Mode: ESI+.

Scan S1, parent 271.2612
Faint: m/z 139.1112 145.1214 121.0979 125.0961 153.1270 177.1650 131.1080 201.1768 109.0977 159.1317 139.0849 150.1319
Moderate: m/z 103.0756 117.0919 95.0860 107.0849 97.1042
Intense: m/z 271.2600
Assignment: Ranked ion formulas (unconfirmed): C17H35O2+ (47% of fragment height). Top candidate: [M+H]+ of C17H34O2. Under C17H35O2+: fragments: 145.1214 C8H17O2+, 139.1112 C9H15O+, 125.0961 C8H13O+, 117.0919 C6H13O2+, 107.0849 C8H11+, 103.0756 C5H11O2+, 95.0860 C7H11+. tR 8.3 min.

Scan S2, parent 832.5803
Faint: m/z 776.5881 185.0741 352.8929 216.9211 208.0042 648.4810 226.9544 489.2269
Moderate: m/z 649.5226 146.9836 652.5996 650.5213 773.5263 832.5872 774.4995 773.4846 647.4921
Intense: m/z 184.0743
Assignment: Likely the lipid PC 40:7 (C48H82NO8P, [M+H]+). tR 8.5 min.
Peaks:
832.5872 = C48H83NO8P+ precursor
776.5881 = C46H83NO6P+ (C2O2 lost)
774.4995 = C44H73NO8P+ (C4H10 lost)
652.5996 = C44H78NO2+
650.5213 = C39H73NO4P+
649.5226 = C43H69O4+
146.9836 = C4H4O4P+

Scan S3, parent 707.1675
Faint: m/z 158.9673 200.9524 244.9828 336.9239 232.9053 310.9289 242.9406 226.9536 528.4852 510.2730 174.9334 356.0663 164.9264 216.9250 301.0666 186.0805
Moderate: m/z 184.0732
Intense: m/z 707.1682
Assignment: Reads as siloxane background ion. A better scan would help confirm this. tR 8.6 min.

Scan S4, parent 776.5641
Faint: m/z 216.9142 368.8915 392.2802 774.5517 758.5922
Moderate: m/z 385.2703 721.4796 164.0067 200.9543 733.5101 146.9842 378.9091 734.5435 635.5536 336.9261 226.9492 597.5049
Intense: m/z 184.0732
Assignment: Ion formula probably C45H79NO7P+. A better scan would help confirm this. tR 8.6 min.
Peaks:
734.5435 = C43H77NO6P+ (C2H2O lost)
733.5101 = C43H74O7P+ (C2H5N lost)
635.5536 = C40H76O3P+
392.2802 = C23H38NO4+
184.0732 = C5H15NO4P+
146.9842 = C4H4O4P+

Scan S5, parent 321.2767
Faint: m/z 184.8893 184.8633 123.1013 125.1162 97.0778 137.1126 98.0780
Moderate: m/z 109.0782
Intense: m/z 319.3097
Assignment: Ion formula probably C19H38NaO2+. Another ion of the same compound would help confirm this. Much of the strong signal is not assigned to this ion. tR 8.7 min.

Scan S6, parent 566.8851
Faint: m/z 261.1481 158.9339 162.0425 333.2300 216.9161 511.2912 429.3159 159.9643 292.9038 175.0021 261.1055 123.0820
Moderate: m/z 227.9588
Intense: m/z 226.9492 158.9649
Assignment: Reads as salt cluster ion (C8O8F12Na5+). tR 8.9 min.

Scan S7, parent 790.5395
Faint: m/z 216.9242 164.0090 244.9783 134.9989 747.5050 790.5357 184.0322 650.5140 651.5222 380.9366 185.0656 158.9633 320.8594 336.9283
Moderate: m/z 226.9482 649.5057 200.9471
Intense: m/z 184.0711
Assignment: Ion formula probably C45H77NO8P+. tR 8.9 min.

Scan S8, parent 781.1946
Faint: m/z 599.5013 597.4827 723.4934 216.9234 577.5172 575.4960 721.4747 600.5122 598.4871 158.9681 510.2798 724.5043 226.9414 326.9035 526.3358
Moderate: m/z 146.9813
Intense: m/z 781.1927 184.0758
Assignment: Reads as siloxane background ion. A better scan would help confirm this. tR 8.9 min.

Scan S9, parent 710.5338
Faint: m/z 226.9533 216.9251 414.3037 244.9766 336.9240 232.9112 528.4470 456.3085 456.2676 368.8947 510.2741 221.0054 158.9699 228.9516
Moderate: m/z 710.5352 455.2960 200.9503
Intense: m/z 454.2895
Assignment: C42H73NNaO6+; most likely C42H73NO6 as [M+Na]+. No structure assigned. tR 9.0 min.
Candidates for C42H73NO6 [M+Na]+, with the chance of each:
CCCCCCCCCCCCCCCC(=O)OC1CCC2(C)C(CCC3C2CC(O)C2(C)C(C(C)CCC(=O)NCC(=O)O)CCC32)C1 (0.39)
CCCCCCCCCCCCCCCC(=O)OC1CC2C(CCC3CC(O)CCC32C)C2CCC(C(C)CCC(=O)NCC(=O)O)C12C (in silico) (0.04)
CCCCCCCCCCCCCCCC(=O)OC1CC2CC(O)CCC2(C)C2CCC3(C)C(C(C)CCC(=O)NCC(=O)O)CCC3C12 (in silico) (0.04)
none of these (0.53)
Peaks:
710.5352 = C42H73NNaO6+ precursor
456.2676 = C25H39NNaO5+
454.2895 = C26H41NNaO4+

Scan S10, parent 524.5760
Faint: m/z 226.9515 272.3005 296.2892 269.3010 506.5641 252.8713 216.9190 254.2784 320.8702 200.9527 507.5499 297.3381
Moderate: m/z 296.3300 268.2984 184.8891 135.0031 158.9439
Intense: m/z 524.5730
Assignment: Ion formula probably C35H74NO+. tR 9.0 min.

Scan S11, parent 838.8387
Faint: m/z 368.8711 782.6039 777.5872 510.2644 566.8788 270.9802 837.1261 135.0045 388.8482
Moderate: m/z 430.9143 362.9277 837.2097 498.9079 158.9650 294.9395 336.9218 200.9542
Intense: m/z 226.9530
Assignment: Reads as salt cluster ion (C12H12O24Na13+). tR 9.1 min.

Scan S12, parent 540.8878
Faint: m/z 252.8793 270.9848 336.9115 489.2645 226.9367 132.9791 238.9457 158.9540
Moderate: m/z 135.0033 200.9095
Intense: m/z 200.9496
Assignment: Reads as inorganic or metal-containing ion. A better scan would help confirm this. tR 9.1 min.

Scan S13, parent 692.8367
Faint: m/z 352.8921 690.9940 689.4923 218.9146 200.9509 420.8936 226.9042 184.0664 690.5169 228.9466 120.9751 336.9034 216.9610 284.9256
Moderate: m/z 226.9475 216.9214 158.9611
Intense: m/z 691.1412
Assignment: Reads as inorganic or metal-containing ion. tR 9.1 min.

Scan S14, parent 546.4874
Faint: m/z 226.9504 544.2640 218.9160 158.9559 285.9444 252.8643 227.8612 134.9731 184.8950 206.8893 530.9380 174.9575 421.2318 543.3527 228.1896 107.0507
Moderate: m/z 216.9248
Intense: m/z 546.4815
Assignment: Ion formula probably C33H65NNaO3+. Another ion of the same compound would help confirm this. tR 9.1 min.

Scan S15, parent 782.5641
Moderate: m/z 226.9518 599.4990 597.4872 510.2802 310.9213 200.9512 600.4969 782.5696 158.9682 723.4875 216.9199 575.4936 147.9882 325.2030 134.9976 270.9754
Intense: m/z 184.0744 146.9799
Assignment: C44H81NO8P+; most likely C44H80NO8P as [M+H]+. No structure assigned. tR 9.2 min.

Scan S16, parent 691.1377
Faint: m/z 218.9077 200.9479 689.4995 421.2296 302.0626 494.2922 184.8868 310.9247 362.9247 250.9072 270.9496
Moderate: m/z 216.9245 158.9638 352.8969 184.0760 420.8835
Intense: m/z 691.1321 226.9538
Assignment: Reads as inorganic or metal-containing ion. A better scan would help confirm this. tR 9.2 min.

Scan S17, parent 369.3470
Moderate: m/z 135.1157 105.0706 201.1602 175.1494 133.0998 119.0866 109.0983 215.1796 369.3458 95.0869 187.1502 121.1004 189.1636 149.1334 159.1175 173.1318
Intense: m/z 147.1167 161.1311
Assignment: Ion formula C27H45+; adduct and structure open. A better scan would help confirm this. tR 9.2 min.
Candidates, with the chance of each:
5-beta-cholestan-3-beta,6-beta-diol, CC(C)CCCC(C)C1CCC2C3CC(O)C4CC(O)CCC4(C)C3CCC12C as [M+H-2H2O]+ (0.08)
5beta-cholestane-3alpha,7alpha-diol, CC(C)CCCC(C)C1CCC2C3C(O)CC4CC(O)CCC4(C)C3CCC12C as [M+H-2H2O]+ (0.04)
Cholesterol, CC(C)CCCC(C)C1CCC2C3CC=C4CC(O)CCC4(C)C3CCC12C as [M+H-H2O]+ (0.04)
CCCCCCC(C)C1CCC2C3CC=C4CC(O)CCC4(C)C3CCC12C as [M+H-H2O]+ (0.03)
none of these (0.81)
Peaks:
215.1796 = C16H23+
189.1636 = C14H21+
175.1494 = C13H19+
173.1318 = C13H17+
161.1311 = C12H17+
159.1175 = C12H15+
149.1334 = C11H17+
147.1167 = C11H15+
135.1157 = C10H15+
133.0998 = C10H13+
121.1004 = C9H13+
119.0866 = C9H11+
105.0706 = C8H9+

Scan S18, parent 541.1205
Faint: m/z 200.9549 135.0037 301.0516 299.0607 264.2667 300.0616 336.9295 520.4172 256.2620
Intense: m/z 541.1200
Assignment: Reads as siloxane background ion. A better scan would help confirm this. tR 9.3 min.

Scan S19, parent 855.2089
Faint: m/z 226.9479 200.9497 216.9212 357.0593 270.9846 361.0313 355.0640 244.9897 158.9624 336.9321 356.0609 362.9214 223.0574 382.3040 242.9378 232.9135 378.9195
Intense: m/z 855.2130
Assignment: Ion formula probably C42H40NaO18+. A better scan would help confirm this. tR 9.3 min.

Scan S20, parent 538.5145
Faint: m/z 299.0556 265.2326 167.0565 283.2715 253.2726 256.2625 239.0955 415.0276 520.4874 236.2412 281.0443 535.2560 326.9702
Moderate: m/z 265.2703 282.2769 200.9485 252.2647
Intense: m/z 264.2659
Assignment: Ion formula C34H68NO3+; adduct and structure open. A better scan would help confirm this. Much of the strong signal is not assigned to this ion. tR 9.4 min.

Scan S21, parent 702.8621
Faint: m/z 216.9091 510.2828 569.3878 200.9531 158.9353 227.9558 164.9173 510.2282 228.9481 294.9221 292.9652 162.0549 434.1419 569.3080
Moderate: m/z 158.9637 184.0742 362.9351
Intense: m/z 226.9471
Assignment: Reads as salt cluster ion (C7H14O21P2Na9+). A better scan would help confirm this. tR 9.5 min.

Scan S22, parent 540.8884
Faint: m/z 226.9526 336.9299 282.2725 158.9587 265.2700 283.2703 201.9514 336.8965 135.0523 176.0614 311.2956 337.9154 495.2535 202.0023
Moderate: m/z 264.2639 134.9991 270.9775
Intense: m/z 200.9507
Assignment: Reads as inorganic or metal-containing ion. tR 9.5 min.

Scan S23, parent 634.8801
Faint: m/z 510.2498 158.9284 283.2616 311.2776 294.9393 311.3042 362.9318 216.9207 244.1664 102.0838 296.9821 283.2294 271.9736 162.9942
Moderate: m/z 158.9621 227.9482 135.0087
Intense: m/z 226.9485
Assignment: Reads as inorganic or metal-containing ion. tR 9.5 min.

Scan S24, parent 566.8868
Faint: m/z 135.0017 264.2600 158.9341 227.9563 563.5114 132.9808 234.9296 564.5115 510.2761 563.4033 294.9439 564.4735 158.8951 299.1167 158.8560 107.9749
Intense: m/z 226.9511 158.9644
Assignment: Reads as inorganic or metal-containing ion. tR 9.5 min.

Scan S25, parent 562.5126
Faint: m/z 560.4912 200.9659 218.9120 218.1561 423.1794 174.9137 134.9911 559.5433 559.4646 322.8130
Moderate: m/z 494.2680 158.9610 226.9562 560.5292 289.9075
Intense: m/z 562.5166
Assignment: Ion formula probably C36H68NO3+. A better scan would help confirm this. tR 9.6 min.

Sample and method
Source given for the study: animalia
MS platform: maXis
Preparation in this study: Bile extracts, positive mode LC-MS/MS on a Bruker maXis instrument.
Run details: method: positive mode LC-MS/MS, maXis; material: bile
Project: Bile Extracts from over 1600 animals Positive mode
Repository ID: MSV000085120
